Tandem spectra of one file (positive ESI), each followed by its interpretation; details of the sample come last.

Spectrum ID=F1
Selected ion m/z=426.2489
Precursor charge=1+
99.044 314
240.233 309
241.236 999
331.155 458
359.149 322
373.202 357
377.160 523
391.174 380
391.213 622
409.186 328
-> Composition C22H36NO7+; not identified further. Estimated probability 0.97. Eluted at 497 s.
Peak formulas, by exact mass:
99.044: C5H7O2+
240.233: C15H30NO+
331.155: C19H23O5+ (loss of C3H13NO2)
373.202: C22H29O5+ (loss of 2 H2O + NH3)
391.213: C22H31O6+ (loss of H2O + NH3)

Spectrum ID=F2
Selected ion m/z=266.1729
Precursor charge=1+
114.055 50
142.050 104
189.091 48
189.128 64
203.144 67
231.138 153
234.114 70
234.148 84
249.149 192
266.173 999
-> Composition C13H25NNaO3+; not identified further. This ion alone may not settle the call. Eluted at 489 s.

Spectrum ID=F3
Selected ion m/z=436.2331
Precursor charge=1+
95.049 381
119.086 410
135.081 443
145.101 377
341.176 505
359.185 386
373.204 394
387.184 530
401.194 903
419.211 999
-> Best ion formula, uncertain: C23H34NO7+. Estimated probability 0.54. Eluted at 496 s.
Peak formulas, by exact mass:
95.049: C6H7O+
119.086: C9H11+
135.081: C9H11O+
145.101: C11H13+
341.176: C21H25O4+ (loss of C2H9NO3)
359.185: C21H27O5+ (loss of C2H7NO2)

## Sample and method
Source given for the study: Ocean Environmental Samples
MS platform: Q Exactive
Study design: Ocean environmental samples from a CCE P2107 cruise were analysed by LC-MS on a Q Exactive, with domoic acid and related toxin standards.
Run details: setting: ocean, CCE P2107 cruise; method: Q Exactive
Study: 220420 CCEP2107JA EnvMetabOrbi
Tags: Ocean
MassIVE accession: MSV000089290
